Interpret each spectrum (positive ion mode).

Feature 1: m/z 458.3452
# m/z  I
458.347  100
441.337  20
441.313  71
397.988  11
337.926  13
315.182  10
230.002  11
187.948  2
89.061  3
Tentative composition C25H48NO6+. This scan alone may not settle the call. Elutes at 1.5 min.

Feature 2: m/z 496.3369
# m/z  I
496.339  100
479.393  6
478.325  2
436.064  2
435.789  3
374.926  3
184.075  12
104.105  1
Ion formula C24H51NO7P+; adduct and structure open. Elutes at 1.6 min.

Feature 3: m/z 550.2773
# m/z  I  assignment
550.270  11
533.279  11
533.251  100  C32H37O7+
445.226  2
429.943  5
429.922  14
256.964  11
119.086  30  C9H11+
119.051  2
Tentative composition C32H40NO7+. Elutes at 1.4 min.

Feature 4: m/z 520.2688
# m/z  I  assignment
520.270  44  C31H38NO6+ precursor
503.244  100  C31H35O6+
475.986  7
399.971  4
383.190  13
383.161  10
369.173  7
312.853  3
249.113  4  C14H17O4+
133.063  2
129.057  3
119.086  9  C9H11+
105.068  4
Tentative composition C31H38NO6+. Elutes at 1.6 min.

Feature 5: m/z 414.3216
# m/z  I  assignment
397.304  21
397.290  8
354.184  2
353.979  6
353.944  19
271.154  10  C14H23O5+
265.927  2
180.982  3
121.065  5  C8H9O+
102.129  9
88.113  100
88.078  4
Ion formula C23H44NO5+; adduct and structure open. This scan alone may not settle the call. Elutes at 1.5 min.

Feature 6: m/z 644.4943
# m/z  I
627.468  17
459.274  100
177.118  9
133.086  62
Tentative composition C32H70NO11+. This scan alone may not settle the call. Elutes at 1.4 min.

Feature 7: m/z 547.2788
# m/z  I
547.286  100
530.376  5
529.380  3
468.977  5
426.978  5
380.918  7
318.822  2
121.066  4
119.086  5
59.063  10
By mass alone: 121.066 C8H9O+, 119.086 C9H11+. No formula scored well. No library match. Elutes at 1.5 min.

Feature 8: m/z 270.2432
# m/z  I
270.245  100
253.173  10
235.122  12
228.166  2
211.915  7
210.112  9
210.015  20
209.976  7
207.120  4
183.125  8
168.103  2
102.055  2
Tentative composition C16H32NO2+. This scan alone may not settle the call. Elutes at 1.6 min.

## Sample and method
Sample metadata: method: QTOF positive mode; run type: standard; material: lipid standards
Dataset: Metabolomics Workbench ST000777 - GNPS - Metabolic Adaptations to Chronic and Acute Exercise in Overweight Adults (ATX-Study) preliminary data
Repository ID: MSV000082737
